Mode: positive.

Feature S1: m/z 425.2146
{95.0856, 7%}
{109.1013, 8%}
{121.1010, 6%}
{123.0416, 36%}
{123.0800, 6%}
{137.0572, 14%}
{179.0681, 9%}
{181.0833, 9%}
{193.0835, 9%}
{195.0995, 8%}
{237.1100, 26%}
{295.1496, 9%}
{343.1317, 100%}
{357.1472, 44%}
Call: Ion C20H34NaO8+, likely [M+Na]+ of C20H34O8; structure open. Some main peaks are unassigned, so the spectrum may be mixed. Observed at 10.1 min.

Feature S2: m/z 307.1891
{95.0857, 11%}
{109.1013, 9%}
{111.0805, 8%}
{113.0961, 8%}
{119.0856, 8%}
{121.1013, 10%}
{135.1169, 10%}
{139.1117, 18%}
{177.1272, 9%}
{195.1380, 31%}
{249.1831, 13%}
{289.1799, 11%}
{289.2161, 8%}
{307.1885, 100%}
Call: Ion C16H28NaO4+, likely [M+Na]+ of C16H28O4; structure open. This scan alone may not settle the call. Observed at 9.8 min.
Annotated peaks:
- 95.0857 C7H11+
- 109.1013 C8H13+
- 111.0805 C7H11O+
- 113.0961 C7H13O+
- 119.0856 C9H11+
- 121.1013 C9H13+
- 135.1169 C10H15+
- 139.1117 C9H15O+
- 177.1272 C12H17O+
- 195.1380 C12H19O2+
- 249.1831 C14H26NaO2+ (C2H2O2 lost)
- 307.1885 precursor

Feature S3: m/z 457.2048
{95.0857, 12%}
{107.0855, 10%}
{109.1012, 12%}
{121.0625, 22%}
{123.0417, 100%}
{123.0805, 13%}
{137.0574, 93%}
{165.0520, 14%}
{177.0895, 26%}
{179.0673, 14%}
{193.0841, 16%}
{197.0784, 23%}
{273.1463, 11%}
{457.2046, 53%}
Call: Ion C20H34NaO10+, likely [M+Na]+ of C20H34O10; structure open. Observed at 9.6 min.
Annotated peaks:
- 95.0857 C7H11+
- 107.0855 C8H11+
- 109.1012 C8H13+
- 121.0625 C6H10NaO+
- 123.0417 C5H8NaO2+
- 137.0574 C6H10NaO2+
- 165.0520 C7H10NaO3+
- 177.0895 C9H14NaO2+
- 179.0673 C8H12NaO3+
- 193.0841 C9H14NaO3+
- 197.0784 C8H14NaO4+
- 273.1463 C15H22NaO3+
- 457.2046 precursor

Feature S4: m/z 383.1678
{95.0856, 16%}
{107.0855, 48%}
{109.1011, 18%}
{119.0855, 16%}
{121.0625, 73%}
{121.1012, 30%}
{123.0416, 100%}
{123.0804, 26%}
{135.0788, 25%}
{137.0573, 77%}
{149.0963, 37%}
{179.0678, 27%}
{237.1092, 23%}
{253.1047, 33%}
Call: Mass differences fit C6H10O4 to 237.1092. Fragments with one fitting formula: 149.0963 C10H13O+, 121.1012 C9H13+, 119.0855 C9H11+, 109.1011 C8H13+, 107.0855 C8H11+, 95.0856 C7H11+. Ranked ion formulas (unconfirmed): C17H28NaO8+, score 0.33. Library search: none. Observed at 10.0 min.

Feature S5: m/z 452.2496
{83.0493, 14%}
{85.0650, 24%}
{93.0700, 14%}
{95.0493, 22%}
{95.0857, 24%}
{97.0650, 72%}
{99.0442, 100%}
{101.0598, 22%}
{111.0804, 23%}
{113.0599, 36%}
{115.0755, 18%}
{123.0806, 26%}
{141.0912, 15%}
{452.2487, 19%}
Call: Ion C20H38NO10+, likely [M+NH4]+ of C20H34O10; structure open. Observed at 9.7 min.
Annotated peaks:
- 83.0493 C5H7O+
- 85.0650 C5H9O+
- 93.0700 C7H9+
- 95.0493 C6H7O+
- 95.0857 C7H11+
- 97.0650 C6H9O+
- 99.0442 C5H7O2+
- 101.0598 C5H9O2+
- 111.0804 C7H11O+
- 113.0599 C6H9O2+
- 115.0755 C6H11O2+
- 141.0912 C8H13O2+
- 452.2487 precursor

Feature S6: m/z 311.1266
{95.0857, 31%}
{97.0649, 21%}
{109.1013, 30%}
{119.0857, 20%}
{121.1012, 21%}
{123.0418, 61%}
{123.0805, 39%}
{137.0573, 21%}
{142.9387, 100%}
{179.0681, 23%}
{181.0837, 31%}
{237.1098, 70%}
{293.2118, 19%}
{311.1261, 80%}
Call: Fragments with one fitting formula: 121.1012 C9H13+, 119.0857 C9H11+, 109.1013 C8H13+, 97.0649 C6H9O+, 95.0857 C7H11+. No confident formula. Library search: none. Observed at 9.9 min.

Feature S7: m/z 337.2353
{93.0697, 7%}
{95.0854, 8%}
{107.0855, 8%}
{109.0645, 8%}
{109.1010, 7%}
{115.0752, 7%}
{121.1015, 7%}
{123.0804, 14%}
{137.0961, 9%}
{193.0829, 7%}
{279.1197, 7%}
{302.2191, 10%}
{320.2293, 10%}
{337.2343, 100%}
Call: Ion C18H34NaO4+, likely [M+Na]+ of C18H34O4; structure open. This scan alone may not settle the call. Observed at 9.7 min.
Annotated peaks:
- 93.0697 C7H9+
- 95.0854 C7H11+
- 107.0855 C8H11+
- 109.0645 C7H9O+
- 109.1010 C8H13+
- 115.0752 C6H11O2+
- 121.1015 C9H13+
- 137.0961 C9H13O+
- 193.0829 C9H14NaO3+
- 337.2343 precursor

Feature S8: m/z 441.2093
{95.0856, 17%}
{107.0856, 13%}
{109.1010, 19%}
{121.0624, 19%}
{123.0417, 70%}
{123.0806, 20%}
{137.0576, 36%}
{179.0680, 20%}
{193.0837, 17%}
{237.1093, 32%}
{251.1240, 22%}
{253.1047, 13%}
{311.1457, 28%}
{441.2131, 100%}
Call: Fragments with one fitting formula: 109.1010 C8H13+, 107.0856 C8H11+, 95.0856 C7H11+. Ranked ion formulas (unconfirmed): C20H34NaO9+, score 0.22. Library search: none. Observed at 10.0 min.

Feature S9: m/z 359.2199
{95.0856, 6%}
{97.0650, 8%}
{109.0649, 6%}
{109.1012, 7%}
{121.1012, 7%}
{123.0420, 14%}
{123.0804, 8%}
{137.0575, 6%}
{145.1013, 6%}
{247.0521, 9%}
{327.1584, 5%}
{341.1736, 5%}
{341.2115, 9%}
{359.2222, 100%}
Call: Fragments with one fitting formula: 145.1013 C11H13+, 121.1012 C9H13+, 109.1012 C8H13+, 109.0649 C7H9O+, 97.0650 C6H9O+, 95.0856 C7H11+. No confident formula. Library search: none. Observed at 9.9 min.

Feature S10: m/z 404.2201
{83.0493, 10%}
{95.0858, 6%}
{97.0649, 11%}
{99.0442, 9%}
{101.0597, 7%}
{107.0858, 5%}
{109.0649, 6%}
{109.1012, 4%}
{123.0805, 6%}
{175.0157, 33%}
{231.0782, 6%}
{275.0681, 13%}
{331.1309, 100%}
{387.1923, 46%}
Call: Likely metal adduct ion. Observed at 9.6 min.

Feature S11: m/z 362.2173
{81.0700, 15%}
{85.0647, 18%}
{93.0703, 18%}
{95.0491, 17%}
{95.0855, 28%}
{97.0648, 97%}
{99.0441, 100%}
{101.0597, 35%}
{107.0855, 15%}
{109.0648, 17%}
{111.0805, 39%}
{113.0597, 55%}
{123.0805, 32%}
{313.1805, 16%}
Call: Ion C17H32NO7+, likely [M+NH4]+ of C17H28O7; structure open. Observed at 9.4 min.
Annotated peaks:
- 81.0700 C6H9+
- 85.0647 C5H9O+
- 93.0703 C7H9+
- 95.0491 C6H7O+
- 95.0855 C7H11+
- 97.0648 C6H9O+
- 99.0441 C5H7O2+
- 101.0597 C5H9O2+
- 107.0855 C8H11+
- 109.0648 C7H9O+
- 111.0805 C7H11O+
- 113.0597 C6H9O2+

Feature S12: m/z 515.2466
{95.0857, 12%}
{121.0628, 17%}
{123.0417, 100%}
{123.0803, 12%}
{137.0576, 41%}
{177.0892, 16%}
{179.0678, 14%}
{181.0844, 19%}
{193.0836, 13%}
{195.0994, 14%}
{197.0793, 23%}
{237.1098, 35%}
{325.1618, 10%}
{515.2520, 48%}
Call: Ion C23H40NaO11+, likely [M+Na]+ of C23H40O11; structure open. Observed at 9.8 min.
Annotated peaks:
- 95.0857 C7H11+
- 121.0628 C6H10NaO+
- 123.0417 C5H8NaO2+
- 137.0576 C6H10NaO2+
- 177.0892 C9H14NaO2+
- 179.0678 C8H12NaO3+
- 181.0844 C8H14NaO3+
- 193.0836 C9H14NaO3+
- 195.0994 C9H16NaO3+
- 197.0793 C8H14NaO4+
- 237.1098 C11H18NaO4+
- 325.1618 C15H26NaO6+
- 515.2520 precursor

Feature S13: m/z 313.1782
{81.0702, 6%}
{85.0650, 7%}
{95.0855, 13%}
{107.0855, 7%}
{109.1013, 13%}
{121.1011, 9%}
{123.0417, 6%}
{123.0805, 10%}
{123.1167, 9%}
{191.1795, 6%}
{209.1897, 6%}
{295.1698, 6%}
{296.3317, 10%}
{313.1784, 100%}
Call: Fragments with one fitting formula: 123.1167 C9H15+, 121.1011 C9H13+, 109.1013 C8H13+, 107.0855 C8H11+, 95.0855 C7H11+, 85.0650 C5H9O+, 81.0702 C6H9+. No confident formula. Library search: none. Observed at 9.6 min.

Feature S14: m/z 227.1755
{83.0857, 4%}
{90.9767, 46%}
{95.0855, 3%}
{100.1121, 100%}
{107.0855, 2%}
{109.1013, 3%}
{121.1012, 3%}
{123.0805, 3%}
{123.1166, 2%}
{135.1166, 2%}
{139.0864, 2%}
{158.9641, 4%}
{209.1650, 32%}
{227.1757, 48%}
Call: [M+H]+ of C12H22N2O2; best candidate, uncertain: 1,8-diazacyclotetradecane-2,7-dione, O=C1CCCCC(=O)NCCCCCCN1. This scan alone may not settle the call. Observed at 10.0 min.
Annotated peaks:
- 83.0857 C6H11+
- 100.1121 C6H14N+
- 209.1650 C12H21N2O+ (H2O lost)
- 227.1757 precursor
Candidates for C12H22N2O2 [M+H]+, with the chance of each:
- 0.59 1,8-diazacyclotetradecane-2,7-dione, O=C1CCCCC(=O)NCCCCCCN1
- 0.41 other

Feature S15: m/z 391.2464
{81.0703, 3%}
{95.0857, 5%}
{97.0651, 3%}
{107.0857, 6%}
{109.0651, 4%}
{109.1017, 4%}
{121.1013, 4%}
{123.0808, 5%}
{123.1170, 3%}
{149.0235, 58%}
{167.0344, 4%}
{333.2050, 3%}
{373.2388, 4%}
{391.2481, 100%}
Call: Fragments with one fitting formula: 121.1013 C9H13+, 109.1017 C8H13+, 109.0651 C7H9O+, 107.0857 C8H11+, 97.0651 C6H9O+, 95.0857 C7H11+, 81.0703 C6H9+. No confident formula. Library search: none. Observed at 9.9 min.

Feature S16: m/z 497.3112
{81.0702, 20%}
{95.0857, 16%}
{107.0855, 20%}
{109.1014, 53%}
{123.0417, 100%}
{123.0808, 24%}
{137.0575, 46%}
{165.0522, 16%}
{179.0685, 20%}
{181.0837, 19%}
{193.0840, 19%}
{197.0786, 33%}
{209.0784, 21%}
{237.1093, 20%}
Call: Tentative composition C27H45O8+. Observed at 9.7 min.

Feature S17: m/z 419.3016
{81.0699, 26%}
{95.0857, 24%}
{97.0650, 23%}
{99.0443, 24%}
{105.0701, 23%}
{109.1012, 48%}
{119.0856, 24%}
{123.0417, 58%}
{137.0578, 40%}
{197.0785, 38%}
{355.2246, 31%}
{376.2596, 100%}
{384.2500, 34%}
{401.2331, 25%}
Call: Fragments with one fitting formula: 119.0856 C9H11+, 109.1012 C8H13+, 105.0701 C8H9+, 99.0443 C5H7O2+, 97.0650 C6H9O+, 95.0857 C7H11+, 81.0699 C6H9+. No confident formula. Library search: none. Observed at 9.5 min.

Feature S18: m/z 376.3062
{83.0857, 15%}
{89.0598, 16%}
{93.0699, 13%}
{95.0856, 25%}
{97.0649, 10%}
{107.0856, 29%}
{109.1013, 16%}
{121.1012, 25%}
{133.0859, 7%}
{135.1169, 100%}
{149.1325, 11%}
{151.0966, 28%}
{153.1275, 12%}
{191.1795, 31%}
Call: Ion C20H42NO5+, likely [M+NH4]+ of C20H38O5; structure open. Observed at 9.7 min.
Annotated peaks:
- 83.0857 C6H11+
- 93.0699 C7H9+
- 95.0856 C7H11+
- 97.0649 C6H9O+
- 107.0856 C8H11+
- 109.1013 C8H13+
- 121.1012 C9H13+
- 135.1169 C10H15+
- 149.1325 C11H17+
- 151.0966 C6H15O4+
- 153.1275 C10H17O+
- 191.1795 C14H23+

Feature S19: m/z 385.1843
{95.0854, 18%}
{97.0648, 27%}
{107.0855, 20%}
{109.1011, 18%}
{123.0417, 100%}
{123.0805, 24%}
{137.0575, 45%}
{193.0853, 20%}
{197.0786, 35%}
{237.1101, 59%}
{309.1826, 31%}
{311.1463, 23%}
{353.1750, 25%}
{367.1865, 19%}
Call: Tentative composition C17H30NaO8+. Observed at 9.5 min.
Annotated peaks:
- 95.0854 C7H11+
- 97.0648 C6H9O+
- 107.0855 C8H11+
- 109.1011 C8H13+
- 123.0417 C5H8NaO2+
- 137.0575 C6H10NaO2+
- 193.0853 C11H13O3+
- 197.0786 C8H14NaO4+
- 237.1101 C11H18NaO4+
- 311.1463 C14H24NaO6+ (C3H6O2 lost)

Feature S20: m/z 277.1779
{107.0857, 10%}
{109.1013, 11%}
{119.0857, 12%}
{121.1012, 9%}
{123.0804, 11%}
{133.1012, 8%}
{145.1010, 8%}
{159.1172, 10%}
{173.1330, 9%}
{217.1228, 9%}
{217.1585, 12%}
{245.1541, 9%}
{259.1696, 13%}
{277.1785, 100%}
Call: Ion C15H26NaO3+, likely [M+Na]+ of C15H26O3; structure open. Observed at 9.7 min.
Annotated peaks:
- 107.0857 C8H11+
- 109.1013 C8H13+
- 119.0857 C9H11+
- 121.1012 C9H13+
- 133.1012 C10H13+
- 145.1010 C11H13+
- 159.1172 C12H15+
- 173.1330 C13H17+
- 217.1585 C15H21O+ (H5NaO2 lost)
- 277.1785 precursor

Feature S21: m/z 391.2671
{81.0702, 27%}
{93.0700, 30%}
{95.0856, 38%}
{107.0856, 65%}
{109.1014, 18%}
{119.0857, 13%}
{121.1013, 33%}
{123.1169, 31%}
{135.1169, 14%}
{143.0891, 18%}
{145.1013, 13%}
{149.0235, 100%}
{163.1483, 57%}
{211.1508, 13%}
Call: Fragments with one fitting formula: 163.1483 C12H19+, 145.1013 C11H13+, 135.1169 C10H15+, 123.1169 C9H15+, 121.1013 C9H13+, 119.0857 C9H11+, 109.1014 C8H13+, 107.0856 C8H11+, 95.0856 C7H11+, 93.0700 C7H9+, 81.0702 C6H9+. No confident formula. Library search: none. Observed at 9.7 min.

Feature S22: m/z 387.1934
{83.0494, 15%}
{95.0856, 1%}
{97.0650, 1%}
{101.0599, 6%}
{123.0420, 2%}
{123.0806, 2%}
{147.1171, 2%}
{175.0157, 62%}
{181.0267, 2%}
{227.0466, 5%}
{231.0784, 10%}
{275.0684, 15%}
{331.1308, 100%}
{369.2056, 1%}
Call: Mass differences fit C4H8 to 331.1308. Ranked ion formulas (unconfirmed): C19H32O6P+, score 0.64; C24H28NaO3+, score 0.09. Assuming C19H32O6P+: fragments: 331.1308 C15H24O6P+, 275.0684 C11H16O6P+, 231.0784 C10H16O4P+, 227.0466 C10H12O4P+, 175.0157 C6H8O4P+, 101.0599 C5H9O2+, 83.0494 C5H7O+. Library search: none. Observed at 9.6 min.

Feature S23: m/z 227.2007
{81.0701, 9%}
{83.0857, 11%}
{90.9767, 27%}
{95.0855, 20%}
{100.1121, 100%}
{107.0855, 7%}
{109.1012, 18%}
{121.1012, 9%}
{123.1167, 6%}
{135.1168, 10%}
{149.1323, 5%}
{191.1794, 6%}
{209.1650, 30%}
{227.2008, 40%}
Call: Ion C14H27O2+, likely [M+H]+ of C14H26O2; structure open. Some main peaks are unassigned, so the spectrum may be mixed. Observed at 10.0 min.

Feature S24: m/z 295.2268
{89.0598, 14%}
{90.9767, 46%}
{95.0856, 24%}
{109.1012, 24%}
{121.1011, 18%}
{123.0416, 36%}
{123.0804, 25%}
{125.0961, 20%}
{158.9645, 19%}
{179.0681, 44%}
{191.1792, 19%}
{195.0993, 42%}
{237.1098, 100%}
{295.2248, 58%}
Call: Fragments with one fitting formula: 125.0961 C8H13O+, 121.1011 C9H13+, 109.1012 C8H13+, 95.0856 C7H11+, 89.0598 C4H9O2+. No confident formula. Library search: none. Observed at 10.0 min.

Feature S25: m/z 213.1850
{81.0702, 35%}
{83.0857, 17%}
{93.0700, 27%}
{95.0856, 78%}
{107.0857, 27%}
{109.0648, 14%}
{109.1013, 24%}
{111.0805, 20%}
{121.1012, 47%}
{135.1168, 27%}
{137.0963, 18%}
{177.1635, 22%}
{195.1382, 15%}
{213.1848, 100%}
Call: Ion C13H25O2+, likely [M+H]+ of C13H24O2; structure open. Observed at 9.6 min.
Annotated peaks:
- 81.0702 C6H9+
- 83.0857 C6H11+
- 93.0700 C7H9+
- 95.0856 C7H11+
- 107.0857 C8H11+
- 109.0648 C7H9O+
- 109.1013 C8H13+
- 111.0805 C7H11O+
- 135.1168 C10H15+ (C3H10O2 lost)
- 177.1635 C13H21+ (2 H2O lost)
- 213.1848 precursor

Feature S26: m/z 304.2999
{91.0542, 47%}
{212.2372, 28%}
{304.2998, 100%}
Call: [M]+ of C21H38N: Benzododecinium, CCCCCCCCCCCC[N+](C)(C)Cc1ccccc1, or an isomer much like it. Class: Benzene and substituted derivatives. Observed at 10.1 min.
Annotated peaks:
- 91.0542 C7H7+
- 212.2372 C14H30N+ (C7H8 lost)
- 304.2998 precursor
Candidates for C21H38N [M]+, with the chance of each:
- 0.97 Benzododecinium, CCCCCCCCCCCC[N+](C)(C)Cc1ccccc1
- 0.03 other

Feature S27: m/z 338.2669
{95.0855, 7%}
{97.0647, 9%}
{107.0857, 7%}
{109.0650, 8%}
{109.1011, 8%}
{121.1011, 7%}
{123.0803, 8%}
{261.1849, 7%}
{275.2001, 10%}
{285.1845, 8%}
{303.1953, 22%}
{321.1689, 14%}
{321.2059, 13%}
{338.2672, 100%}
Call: Composition C18H37NNaO3+; not identified further. This ion alone may not settle the call. Observed at 9.5 min.

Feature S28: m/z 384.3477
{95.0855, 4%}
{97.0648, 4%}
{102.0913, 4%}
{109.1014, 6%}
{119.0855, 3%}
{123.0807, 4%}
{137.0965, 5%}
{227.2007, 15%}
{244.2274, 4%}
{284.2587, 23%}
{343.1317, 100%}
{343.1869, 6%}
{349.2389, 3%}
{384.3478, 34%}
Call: Tentative composition C23H46NO3+. Some main peaks are unassigned, so the spectrum may be mixed. Observed at 9.8 min.

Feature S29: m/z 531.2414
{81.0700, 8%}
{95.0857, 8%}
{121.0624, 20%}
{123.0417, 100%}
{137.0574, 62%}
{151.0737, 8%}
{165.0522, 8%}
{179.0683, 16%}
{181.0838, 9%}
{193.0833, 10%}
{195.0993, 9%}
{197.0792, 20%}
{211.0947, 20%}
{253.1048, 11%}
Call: Fragments with one fitting formula: 95.0857 C7H11+, 81.0700 C6H9+. No confident formula. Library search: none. Observed at 9.6 min.

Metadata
Source given for the study: environmental samples
Acquired on: Q Exactive
Study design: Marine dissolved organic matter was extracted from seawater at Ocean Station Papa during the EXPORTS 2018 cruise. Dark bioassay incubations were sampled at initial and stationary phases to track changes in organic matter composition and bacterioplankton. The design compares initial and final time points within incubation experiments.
Setting: dark incubation experiment
Extract: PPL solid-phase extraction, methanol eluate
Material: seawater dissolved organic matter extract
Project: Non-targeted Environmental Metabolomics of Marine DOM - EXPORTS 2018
